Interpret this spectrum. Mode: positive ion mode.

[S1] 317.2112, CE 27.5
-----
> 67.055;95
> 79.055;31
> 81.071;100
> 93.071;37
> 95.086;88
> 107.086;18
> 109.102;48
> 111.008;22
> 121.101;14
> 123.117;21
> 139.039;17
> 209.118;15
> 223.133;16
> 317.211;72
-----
Likely formula C20H28O3 ([M+H]+, ion C20H29O3+).
Candidates for C20H28O3 [M+H]+, with the chance of each: CC=CC=CCC=CCCCCCCCc1cc(O)cc(=O)o1 (in silico) 0.20 | not listed 0.80

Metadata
Organism listed for the study: Syzygium hancei
Acquired on: Q Exactive
Data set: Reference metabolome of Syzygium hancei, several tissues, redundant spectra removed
